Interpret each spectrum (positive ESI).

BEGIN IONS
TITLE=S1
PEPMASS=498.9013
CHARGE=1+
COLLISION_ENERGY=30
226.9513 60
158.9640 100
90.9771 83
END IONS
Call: Reads as salt cluster ion (C7H3O10F6Na6+). Eluted at 1.9 min.

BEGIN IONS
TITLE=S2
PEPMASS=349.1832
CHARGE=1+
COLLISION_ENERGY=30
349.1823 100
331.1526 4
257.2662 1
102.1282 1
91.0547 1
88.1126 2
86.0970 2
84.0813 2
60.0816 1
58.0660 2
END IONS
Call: Low-mass fragments fit 102.1282 C6H16N+, 91.0547 C7H7+, 88.1126 C5H14N+, 86.0970 C5H12N+, 84.0813 C5H10N+, 60.0816 C3H10N+. Possible markers: 91.0547 (benzyl or tropylium), 86.0970 (leucine or isoleucine immonium), 84.0813 (lysine or pipecolate immonium). No confident formula. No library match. Eluted at 1.9 min.

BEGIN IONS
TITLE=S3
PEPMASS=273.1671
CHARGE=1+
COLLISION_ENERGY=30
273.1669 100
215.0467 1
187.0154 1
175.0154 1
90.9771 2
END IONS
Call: Composition C12H26NaO5+; not identified further. This ion alone may not settle the call. Eluted at 1.9 min.

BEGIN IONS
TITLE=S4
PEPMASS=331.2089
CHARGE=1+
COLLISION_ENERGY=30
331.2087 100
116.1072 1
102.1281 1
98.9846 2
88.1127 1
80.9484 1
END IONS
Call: Composition C15H32NaO6+; not identified further. This ion alone may not settle the call. Eluted at 1.9 min.

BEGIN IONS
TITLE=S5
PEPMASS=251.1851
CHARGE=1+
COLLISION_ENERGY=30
117.0913 12 C6H13O2+
59.0500 100 C3H7O+
57.0343 7 C3H5O+
END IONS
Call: [M+H]+ of C12H26O5; a weak lead is Tetrapropylene glycol, CC(O)COC(C)COC(C)COC(C)CO or something close to it. Eluted at 2.0 min.
Ranked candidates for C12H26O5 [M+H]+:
- Tetrapropylene glycol, CC(O)COC(C)COC(C)COC(C)CO (0.33)
- CC(O)COCC(C)OC(C)COCC(C)O (0.07)
- 1-[2-[2-(2-hydroxypropoxy)propoxy]propoxy]propan-2-ol, CC(O)COCC(C)OCC(C)OCC(C)O (0.06)
- 3-[3-[3-(3-hydroxypropoxy)propoxy]propoxy]propan-1-ol, OCCCOCCCOCCCOCCCO (0.04)
- something else (0.50)

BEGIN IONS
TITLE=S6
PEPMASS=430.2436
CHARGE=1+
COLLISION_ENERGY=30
430.2430 7 precursor
242.1385 5 C12H20NO4+
216.1230 100 C10H18NO4+
176.0917 6 C7H14NO4+
159.0652 10 C7H11O4+ (piece *CCOC(=O)CCC(=O)OC)
123.1170 30 C9H15+
115.0392 6 C5H7O3+ (piece *C(=O)CCC(=O)OC)
102.1281 9 C6H16N+
89.0602 3
81.0705 4 C6H9+
END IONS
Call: Likely COC(=O)CCC(=O)OCCN1C(C)(C)CC(OC(=O)CCC(=O)OC)CC1(C)C (C21H35NO8, [M+H]+). Class: Carboxylic acids and derivatives. Eluted at 2.0 min.
Ranked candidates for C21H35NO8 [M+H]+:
- COC(=O)CCC(=O)OCCN1C(C)(C)CC(OC(=O)CCC(=O)OC)CC1(C)C (0.76)
- something else (0.24)

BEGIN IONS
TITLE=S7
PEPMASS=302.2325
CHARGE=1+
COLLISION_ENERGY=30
267.1591 12
209.1172 14
123.0806 11 C8H11O+
102.1281 100
101.0601 14 C5H9O2+
99.0445 21 C5H7O2+
97.0653 13 C6H9O+
88.1126 53
74.0971 45
60.0816 42
END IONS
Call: Best ion formula, uncertain: C16H32NO4+. The spectrum may be mixed. Eluted at 2.0 min.

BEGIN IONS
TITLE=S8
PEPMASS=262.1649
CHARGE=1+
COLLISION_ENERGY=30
209.1535 48
188.0069 50
169.0859 71 C9H13O3+ loss of C3H11NO2
167.1066 28 C10H15O2+ loss of C2H9NO3
167.0703 100 C9H11O3+ loss of C3H13NO2
139.0753 50 C8H11O2+
127.1119 35 C8H15O+
127.0755 51 C7H11O2+
101.0601 31 C5H9O2+
99.0809 53 C6H11O+
END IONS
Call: C12H24NO5+; most likely C12H20O5 as [M+NH4]+. No structure assigned. This scan alone may not settle the call. The spectrum may be mixed. Eluted at 2.0 min.

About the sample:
Sample origin: Homo sapiens
MS platform: Thermo Q Exactive Orbitrap
Material: pancreatic cancer cells
Strain: MiaPaCa-2
Extract: methanol/MTBE/water lipid extraction (upper MTBE phase)
This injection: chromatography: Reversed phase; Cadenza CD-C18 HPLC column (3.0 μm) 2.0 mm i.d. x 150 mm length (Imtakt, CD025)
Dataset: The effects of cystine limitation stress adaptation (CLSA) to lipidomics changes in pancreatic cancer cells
